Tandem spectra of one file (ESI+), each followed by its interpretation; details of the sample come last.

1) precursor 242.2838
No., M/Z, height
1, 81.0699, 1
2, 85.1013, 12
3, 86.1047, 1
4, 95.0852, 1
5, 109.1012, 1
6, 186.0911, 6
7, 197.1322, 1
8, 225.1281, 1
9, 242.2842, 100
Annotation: Small ions: 85.1013 C6H13+. Retention time: 10.0 min.

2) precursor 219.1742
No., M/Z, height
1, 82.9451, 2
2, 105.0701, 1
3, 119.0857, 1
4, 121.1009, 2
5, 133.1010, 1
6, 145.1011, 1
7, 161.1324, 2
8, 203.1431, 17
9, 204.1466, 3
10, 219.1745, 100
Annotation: Small ions: 161.1324 C12H17+, 145.1011 C11H13+, 133.1010 C10H13+, 121.1009 C9H13+, 119.0857 C9H11+, 105.0701 C8H9+. Retention time: 10.1 min.

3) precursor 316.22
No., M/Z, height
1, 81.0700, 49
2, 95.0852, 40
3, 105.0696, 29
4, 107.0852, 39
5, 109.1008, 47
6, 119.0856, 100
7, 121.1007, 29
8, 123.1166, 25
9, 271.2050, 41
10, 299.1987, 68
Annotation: Small ions: 109.1008 C8H13+, 107.0852 C8H11+, 105.0696 C8H9+, 95.0852 C7H11+, 81.0700 C6H9+. Retention time: 10.1 min.

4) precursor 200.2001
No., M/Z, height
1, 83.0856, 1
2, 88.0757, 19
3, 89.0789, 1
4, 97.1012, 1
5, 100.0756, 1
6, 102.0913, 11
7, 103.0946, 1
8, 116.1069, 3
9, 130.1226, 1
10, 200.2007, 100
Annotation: Small ions: 88.0757 C4H10NO+, 83.0856 C6H11+. Retention time: 10.1 min.

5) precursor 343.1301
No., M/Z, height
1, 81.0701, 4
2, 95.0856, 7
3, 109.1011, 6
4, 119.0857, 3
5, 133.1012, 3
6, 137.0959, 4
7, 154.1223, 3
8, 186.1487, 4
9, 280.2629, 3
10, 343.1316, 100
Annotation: Small ions: 133.1012 C10H13+, 119.0857 C9H11+, 109.1011 C8H13+, 95.0856 C7H11+, 81.0701 C6H9+. Retention time: 10.1 min.

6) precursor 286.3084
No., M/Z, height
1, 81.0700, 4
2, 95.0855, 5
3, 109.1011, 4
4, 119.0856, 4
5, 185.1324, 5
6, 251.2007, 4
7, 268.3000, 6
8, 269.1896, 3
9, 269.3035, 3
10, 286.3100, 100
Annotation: Small ions: 81.0700 C6H9+. Retention time: 10.1 min.

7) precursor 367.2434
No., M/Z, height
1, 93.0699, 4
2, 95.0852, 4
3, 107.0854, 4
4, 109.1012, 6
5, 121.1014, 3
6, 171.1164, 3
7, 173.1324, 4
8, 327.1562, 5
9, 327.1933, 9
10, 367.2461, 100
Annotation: Small ions: 173.1324 C13H17+, 171.1164 C13H15+, 121.1014 C9H13+, 109.1012 C8H13+, 107.0854 C8H11+, 95.0852 C7H11+, 93.0699 C7H9+. Retention time: 10.1 min.

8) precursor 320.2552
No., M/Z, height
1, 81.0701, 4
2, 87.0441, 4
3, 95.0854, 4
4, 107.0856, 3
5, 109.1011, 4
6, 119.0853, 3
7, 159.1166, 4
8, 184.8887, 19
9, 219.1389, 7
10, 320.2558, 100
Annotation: Small ions: 119.0853 C9H11+, 109.1011 C8H13+, 107.0856 C8H11+, 95.0854 C7H11+, 87.0441 C4H7O2+, 81.0701 C6H9+. Retention time: 10.1 min.

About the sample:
Source given for the study: environmental samples
Instrument: Q Exactive
Preparation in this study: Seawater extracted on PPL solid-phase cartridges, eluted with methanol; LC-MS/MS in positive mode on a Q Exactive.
Material: seawater dissolved organic matter
Method: positive mode
Extract: PPL solid-phase extraction
Data set: Marine DOM Hawaii K-Bay Survey
